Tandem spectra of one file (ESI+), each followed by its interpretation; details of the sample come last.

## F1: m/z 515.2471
strong [>25%]: 443.1895 [C21H31O10+ (loss of C4H8O)] 515.2471 [C25H39O11+ precursor]
weak [<25%]: 200.0681 354.1782 370.1724 397.1840 398.1687 415.1945 [C20H31O9+] 416.1784 426.2354 442.2300 469.2415 [C24H37O9+ (loss of CH2O2)] 487.2523 [C24H39O10+ (loss of CO)] 497.2378 [C25H37O10+ (loss of H2O)]
Assignment: Best ion formula, uncertain: C25H39O11+. This scan alone may not settle the call. Estimated probability 0.70. tR 4.3 min.

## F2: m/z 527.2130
strong [>25%]: 327.0969 [C17H15N2O5+] 364.1497 [C17H22N3O6+] 390.1288 [C18H20N3O7+]
weak [<25%]: 164.0704 [C9H10NO2+] 289.0813 [C14H13N2O5+] 301.1172 [C16H17N2O4+] 305.1125 [C15H17N2O5+] 319.1272 322.1395 [C15H20N3O5+] 331.0921 [C16H15N2O6+] 344.1240 [C17H18N3O5+] 345.1071 [C17H17N2O6+] 347.1227 [C17H19N2O6+] 372.1184 [C18H18N3O6+] 373.1013 464.1805 [C25H26N3O6+ (loss of CH5NO2)] 509.2033 [C26H29N4O7+ (loss of H2O)] 527.2134 [C26H31N4O8+ precursor]
Assignment: C26H31N4O8+; most likely C26H30N4O8 as [M+H]+. No structure assigned. Estimated probability 0.86. tR 4.3 min.

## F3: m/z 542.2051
strong [>25%]: 133.0647 [C9H9O+] 137.0596 [C8H9O2+] 163.0751 [C10H11O2+] 209.0806 [C11H13O4+] 211.0962 [C11H15O4+] 295.1325 [C19H19O3+] 327.1584 [C20H23O4+]
weak [<25%]: 147.0802 149.0593 [C9H9O2+] 151.0752 [C9H11O2+] 177.0542 [C10H9O3+] 181.0853 [C10H13O3+] 189.0904 [C12H13O2+] 193.0857 [C11H13O3+] 203.1061 [C13H15O2+] 223.0413 263.1068 [C18H15O2+] 345.1687
Assignment: Best ion formula, uncertain: C25H36NO10S+. This scan alone may not settle the call. Estimated probability 0.78. tR 4.2 min.

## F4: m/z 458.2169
strong [>25%]: 381.1327 [C22H21O6+ (loss of C3H11NO)] 399.1433 [C22H23O7+ (loss of C3H9N)] 458.2164 [C25H32NO7+ precursor]
weak [<25%]: 369.1325 [C21H21O6+ (loss of C4H11NO)]
Assignment: Best ion formula, uncertain: C25H32NO7+. This scan alone may not settle the call. Estimated probability 0.75. tR 4.4 min.

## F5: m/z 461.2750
strong [>25%]: 191.1176 [C11H15N2O+] 304.2015 [C17H26N3O2+]
weak [<25%]: 86.0967 162.0911 207.1125 [C11H15N2O2+] 248.1391 [C13H18N3O2+] 259.1800 271.1437 299.1389 [C17H19N2O3+] 302.1856 [C17H24N3O2+] 320.1970 [C17H26N3O3+] 332.1965 [C18H26N3O3+] 361.2222 371.2050 389.2177 [C20H29N4O4+ (loss of C4H8O)] 415.2673 443.2650 [C24H35N4O4+ (loss of H2O)] 461.2753 [C24H37N4O5+ precursor]
Assignment: Tentatively CCC(C)C1NC(=O)C(N)Cc2cc(ccc2OC)C=CNC(=O)C(C(C)(O)CC)NC1=O or a related isomer (C24H36N4O5, [M+H]+). Likely class: Polypeptides. Estimated probability 0.52. tR 4.3 min.
Ranked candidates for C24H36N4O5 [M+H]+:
  CCC(C)C1NC(=O)C(N)Cc2cc(ccc2OC)C=CNC(=O)C(C(C)(O)CC)NC1=O (0.37)
  something else (0.63)

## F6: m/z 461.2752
strong [>25%]: 191.1176 [C11H15N2O+] 304.2015 [C17H26N3O2+]
weak [<25%]: 162.0910 174.0911 248.1388 [C13H18N3O2+] 259.1801 [C16H23N2O+] 302.1857 332.1962 [C18H26N3O3+] 344.1967 361.2228 371.2064 389.2175 [C20H29N4O4+ (loss of C4H8O)] 425.2549 443.2646 [C24H35N4O4+ (loss of H2O)] 461.2755 [C24H37N4O5+ precursor]
Assignment: Tentatively CCC(C)C1NC(=O)C(N)Cc2cc(ccc2OC)C=CNC(=O)C(C(C)(O)CC)NC1=O or a related isomer (C24H36N4O5, [M+H]+). Likely class: Polypeptides. Estimated probability 0.52. tR 4.4 min.
Ranked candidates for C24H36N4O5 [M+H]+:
  CCC(C)C1NC(=O)C(N)Cc2cc(ccc2OC)C=CNC(=O)C(C(C)(O)CC)NC1=O (0.41)
  something else (0.59)

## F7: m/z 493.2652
strong [>25%]: 178.0860 [C10H12NO2+] 291.1698 [C16H23N2O3+]
weak [<25%]: 84.0812 [C5H10N+] 86.0968 [C5H12N+] 102.0916 246.1484 319.1647 [C17H23N2O4+] 430.2333 475.2535
Assignment: C24H37N4O7+; most likely C24H36N4O7 as [M+H]+. No structure assigned. This scan alone may not settle the call. Estimated probability 0.80. tR 4.3 min.

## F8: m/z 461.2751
strong [>25%]: 86.0969 [C5H12N+] 191.1176 [C11H15N2O+] 207.1125 [C11H15N2O2+] 271.1436 [C16H19N2O2+] 274.1908 [C16H24N3O+] 299.1388 [C17H19N2O3+] 302.1856 [C17H24N3O2+] 304.2017 [C17H26N3O2+] 320.1966 [C17H26N3O3+] 461.2778 [C24H37N4O5+ precursor]
weak [<25%]: 190.0857 [C11H12NO2+] 303.1701 [C17H23N2O3+] 348.1895 389.2179 [C20H29N4O4+ (loss of C4H8O)] 412.2220 [C23H30N3O4+ (loss of CH7NO)] 415.2695 [C23H35N4O3+ (loss of CH2O2)] 433.2820 [C23H37N4O4+ (loss of CO)] 443.2644 [C24H35N4O4+ (loss of H2O)]
Assignment: Tentatively CCC(C)C1NC(=O)C(N)Cc2cc(ccc2OC)C=CNC(=O)C(C(C)(O)CC)NC1=O or a related isomer (C24H36N4O5, [M+H]+). Likely class: Polypeptides. Estimated probability 0.51. tR 4.3 min.
Ranked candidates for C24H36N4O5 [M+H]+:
  CCC(C)C1NC(=O)C(N)Cc2cc(ccc2OC)C=CNC(=O)C(C(C)(O)CC)NC1=O (0.37)
  something else (0.63)

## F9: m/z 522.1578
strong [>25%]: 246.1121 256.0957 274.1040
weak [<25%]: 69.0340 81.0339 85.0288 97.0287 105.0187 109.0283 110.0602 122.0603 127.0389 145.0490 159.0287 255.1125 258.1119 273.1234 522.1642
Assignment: Formula candidates: C19H28N3O14+ (97% of fragment height). Small ions: 110.0602 C6H8NO+, 105.0187 C3H5O4+, 97.0287 C5H5O2+, 85.0288 C4H5O2+, 81.0339 C5H5O+, 69.0340 C4H5O+. tR 4.2 min.

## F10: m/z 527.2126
strong [>25%]: 327.0970 [C17H15N2O5+] 364.1494 [C17H22N3O6+] 390.1286 [C18H20N3O7+] 527.2137 [C26H31N4O8+ precursor]
weak [<25%]: 164.0705 [C9H10NO2+] 225.0757 [C11H13O5+] 226.0785 [C18H10+•] 289.0819 [C14H13N2O5+] 301.1188 [C16H17N2O4+] 305.1111 322.1399 [C15H20N3O5+] 329.1736 344.1239 [C17H18N3O5+] 345.1079 [C17H17N2O6+] 347.1233 [C17H19N2O6+] 372.1186 [C18H18N3O6+] 464.1811 [C25H26N3O6+ (loss of CH5NO2)] 509.2032 [C26H29N4O7+ (loss of H2O)]
Assignment: C26H31N4O8+; most likely C26H30N4O8 as [M+H]+. No structure assigned. Estimated probability 0.85. tR 4.3 min.

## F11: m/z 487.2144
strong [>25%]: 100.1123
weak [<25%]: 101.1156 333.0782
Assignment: Ion formula C21H36NaO11+; adduct and structure open. This scan alone may not settle the call. Much of the strong signal is not assigned to this ion. tR 4.3 min.

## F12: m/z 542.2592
strong [>25%]: 133.0646 [C9H9O+] 137.0595 [C8H9O2+] 163.0750 [C10H11O2+] 211.0960 [C11H15O4+] 295.1322 [C19H19O3+] 327.1585
weak [<25%]: 85.0290 [C4H5O2+] 121.0648 147.0801 [C10H11O+] 149.0600 151.0751 [C9H11O2+] 189.0909 [C12H13O2+] 193.0857 [C11H13O3+] 203.1065 [C13H15O2+] 209.0806 [C11H13O4+] 263.1064 345.1696 [C20H25O5+] 501.2668
Assignment: Tentatively Secoisolariciresinol monoglucoside, COc1cc(CC(CO)C(COC2OC(CO)C(O)C(O)C2O)Cc2ccc(O)c(OC)c2)ccc1O or a related isomer (C26H36O11, [M+NH4]+). Likely class: Lignan glycosides. Estimated probability 0.51. tR 4.2 min.
Ranked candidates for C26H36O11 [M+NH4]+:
  Secoisolariciresinol monoglucoside, COc1cc(CC(CO)C(COC2OC(CO)C(O)C(O)C2O)Cc2ccc(O)c(OC)c2)ccc1O (0.32)
  COc1cc(CC(CO)C(CO)Cc2ccc(OC3OC(CO)C(O)C(O)C3O)c(OC)c2)ccc1O (0.04)
  something else (0.64)

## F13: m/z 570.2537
strong [>25%]: 181.0857 [C10H13O3+] 343.1534 [C20H23O5+] 361.1638 [C20H25O6+]
weak [<25%]: 85.0288 151.0752 167.0701 [C9H11O3+] 180.0864 189.0907 [C12H13O2+] 207.1013 [C12H15O3+] 285.1115 [C17H17O4+] 305.1376 311.1270 315.1220 [C18H19O5+] 317.1379 [C18H21O5+] 329.1382 331.1535 [C19H23O5+]
Assignment: Tentatively COc1cc(C2Oc3c(OC)cc(CCCO)cc3C2COC2OC(CO)C(O)C(O)C2O)cc(OC)c1O or a related isomer (C27H36O12, [M+NH4]+). Likely class: 2-arylbenzofuran flavonoids. Estimated probability 0.52. tR 4.4 min.

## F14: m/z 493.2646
strong [>25%]: 84.0812 [C5H10N+] 129.1022 [C6H13N2O+] 178.0860 [C10H12NO2+] 291.1698 [C16H23N2O3+]
weak [<25%]: 86.0969 [C5H12N+] 112.0758 [C6H10NO+] 157.0971 225.1593 242.1863 246.1487 319.1647 [C17H23N2O4+] 430.2323 [C23H32N3O5+ (loss of CH5NO2)] 447.2593 [C23H35N4O5+ (loss of CH2O2)]
Assignment: C24H37N4O7+; most likely C24H36N4O7 as [M+H]+. No structure assigned. Likely class: Carboxylic acids and derivatives. This scan alone may not settle the call. Estimated probability 0.87. tR 4.3 min.

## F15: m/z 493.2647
strong [>25%]: 178.0860 [C10H12NO2+] 291.1697 [C16H23N2O3+]
weak [<25%]: 84.0812 [C5H10N+] 86.0968 [C5H12N+] 102.0915 246.1483 259.1433 319.1646 [C17H23N2O4+]
Assignment: C24H37N4O7+; most likely C24H36N4O7 as [M+H]+. No structure assigned. Likely class: Carboxylic acids and derivatives. This scan alone may not settle the call. Estimated probability 0.86. tR 4.3 min.

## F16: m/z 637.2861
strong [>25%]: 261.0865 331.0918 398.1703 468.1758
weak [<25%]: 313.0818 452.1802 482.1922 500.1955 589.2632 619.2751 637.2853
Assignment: Formula candidates: C33H41N4O9+ (100% of fragment height). Precursor loses H2O to 619.2751. tR 4.3 min.

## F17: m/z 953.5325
strong [>25%]: 336.1910 [C17H26N3O4+] 364.1862 [C18H26N3O5+] 449.2760 477.2701
weak [<25%]: 86.0968 [C5H12N+] 206.0806 223.1076 [C11H15N2O3+] 319.1653 347.1604 431.2690 432.2487 [C23H34N3O5+] 459.2614 460.2449 626.7252 670.5141 746.2386
Assignment: C48H73N8O12+; most likely C24H36N4O6 as [2M+H]+. No structure assigned. Likely class: Carboxylic acids and derivatives. Another ion of the same compound would help confirm this. Estimated probability 0.82. tR 4.4 min.

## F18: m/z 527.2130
strong [>25%]: 327.0970 [C17H15N2O5+] 364.1496 [C17H22N3O6+] 390.1286 [C18H20N3O7+]
weak [<25%]: 164.0703 [C9H10NO2+] 289.0814 [C14H13N2O5+] 301.1177 [C16H17N2O4+] 305.1125 [C15H17N2O5+] 319.1284 [C16H19N2O5+] 322.1390 [C15H20N3O5+] 344.1233 [C17H18N3O5+] 345.1072 [C17H17N2O6+] 346.1392 [C17H20N3O5+] 347.1230 [C17H19N2O6+] 372.1184 [C18H18N3O6+] 373.1024 [C18H17N2O7+] 464.1818 [C25H26N3O6+ (loss of CH5NO2)] 509.2020 [C26H29N4O7+ (loss of H2O)] 527.2126 [C26H31N4O8+ precursor]
Assignment: C26H31N4O8+; most likely C26H30N4O8 as [M+H]+. No structure assigned. Estimated probability 0.86. tR 4.4 min.

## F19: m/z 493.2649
strong [>25%]: 84.0812 [C5H10N+] 178.0860 [C10H12NO2+] 291.1698 [C16H23N2O3+]
weak [<25%]: 86.0969 [C5H12N+] 100.1122 112.0759 [C6H10NO+] 129.1022 [C6H13N2O+] 225.1588 242.1854 246.1482 259.1434 319.1648 [C17H23N2O4+] 430.2326 [C23H32N3O5+ (loss of CH5NO2)] 447.2594 [C23H35N4O5+ (loss of CH2O2)]
Assignment: C24H37N4O7+; most likely C24H36N4O7 as [M+H]+. No structure assigned. Likely class: Carboxylic acids and derivatives. This scan alone may not settle the call. Estimated probability 0.87. tR 4.3 min.

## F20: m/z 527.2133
strong [>25%]: 327.0973 [C17H15N2O5+] 364.1496 [C17H22N3O6+] 372.1187 [C18H18N3O6+] 390.1288 [C18H20N3O7+] 527.2128 [C26H31N4O8+ precursor]
weak [<25%]: 164.0703 [C9H10NO2+] 261.0868 [C13H13N2O4+] 289.0822 [C14H13N2O5+] 305.1124 [C15H17N2O5+] 319.1293 [C16H19N2O5+] 322.1390 [C15H20N3O5+] 329.1742 [C20H25O4+] 344.1239 [C17H18N3O5+] 345.1078 [C17H17N2O6+] 347.1235 [C17H19N2O6+] 373.1038 [C18H17N2O7+] 464.1815 [C25H26N3O6+ (loss of CH5NO2)] 509.2024 [C26H29N4O7+ (loss of H2O)]
Assignment: C26H31N4O8+; most likely C26H30N4O8 as [M+H]+. No structure assigned. Estimated probability 0.86. tR 4.2 min.

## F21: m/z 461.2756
strong [>25%]: 191.1177 [C11H15N2O+] 304.2016 [C17H26N3O2+]
weak [<25%]: 107.0495 [C7H7O+] 162.0909 [C10H12NO+] 205.1333 [C12H17N2O+] 248.1385 [C13H18N3O2+] 259.1794 263.1791 [C20H23+] 281.1896 [C20H25O+] 299.2009 [C20H27O2+] 302.1860 [C17H24N3O2+] 318.2184 [C18H28N3O2+] 320.1980 [C17H26N3O3+] 332.1964 [C18H26N3O3+] 371.2079 389.2179 [C20H29N4O4+ (loss of C4H8O)] 443.2657 [C24H35N4O4+ (loss of H2O)] 461.2770 [C24H37N4O5+ precursor]
Assignment: Tentatively CCC(C)C1NC(=O)C(N)Cc2cc(ccc2OC)C=CNC(=O)C(C(C)(O)CC)NC1=O or a related isomer (C24H36N4O5, [M+H]+). Likely class: Polypeptides. Estimated probability 0.51. tR 4.4 min.
Ranked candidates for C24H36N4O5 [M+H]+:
  CCC(C)C1NC(=O)C(N)Cc2cc(ccc2OC)C=CNC(=O)C(C(C)(O)CC)NC1=O (0.37)
  something else (0.63)

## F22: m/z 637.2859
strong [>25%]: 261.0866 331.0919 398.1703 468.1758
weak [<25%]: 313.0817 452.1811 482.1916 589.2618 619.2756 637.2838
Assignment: Formula candidates: C33H41N4O9+ (96% of fragment height). Precursor loses H2O to 619.2756. tR 4.3 min.

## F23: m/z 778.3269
strong [>25%]: 85.0289 [C4H5O2+] 131.0491 [C9H7O+] 293.1013 [C15H17O6+] 340.1749 [C17H26NO6+]
weak [<25%]: 71.0498 [C4H7O+] 83.0496 97.0289 111.0442 121.0649 [C8H9O+] 129.0547 [C6H9O3+] 147.0648 149.0597 [C9H9O2+] 152.1070 [C9H14NO+] 275.0907 [C15H15O5+] 632.2679 778.3283 [C38H52NO16+ precursor]
Assignment: Best ion formula, uncertain: C38H52NO16+. Estimated probability 0.51. tR 4.4 min.

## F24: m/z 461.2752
strong [>25%]: 191.1176 [C11H15N2O+] 304.2015 [C17H26N3O2+]
weak [<25%]: 162.0910 174.0913 248.1391 [C13H18N3O2+] 259.1803 [C16H23N2O+] 285.1595 302.1854 332.1962 [C18H26N3O3+] 344.1961 361.2229 371.2075 389.2175 [C20H29N4O4+ (loss of C4H8O)] 443.2645 [C24H35N4O4+ (loss of H2O)] 461.2754 [C24H37N4O5+ precursor]
Assignment: Tentatively CCC(C)C1NC(=O)C(N)Cc2cc(ccc2OC)C=CNC(=O)C(C(C)(O)CC)NC1=O or a related isomer (C24H36N4O5, [M+H]+). Likely class: Polypeptides. Estimated probability 0.52. tR 4.3 min.
Ranked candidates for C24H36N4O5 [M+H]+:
  CCC(C)C1NC(=O)C(N)Cc2cc(ccc2OC)C=CNC(=O)C(C(C)(O)CC)NC1=O (0.37)
  something else (0.63)

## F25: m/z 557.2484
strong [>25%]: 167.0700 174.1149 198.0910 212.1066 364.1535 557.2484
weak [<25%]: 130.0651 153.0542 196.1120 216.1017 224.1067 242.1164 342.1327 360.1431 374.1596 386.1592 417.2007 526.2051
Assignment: Formula candidates: C29H37N2O9+ (97% of fragment height). Small ions: 130.0651 C9H8N+. tR 4.3 min.

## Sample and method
Organism: Selaginella kraussiana
Mass spectrometer: Orbitrap Fusion
Study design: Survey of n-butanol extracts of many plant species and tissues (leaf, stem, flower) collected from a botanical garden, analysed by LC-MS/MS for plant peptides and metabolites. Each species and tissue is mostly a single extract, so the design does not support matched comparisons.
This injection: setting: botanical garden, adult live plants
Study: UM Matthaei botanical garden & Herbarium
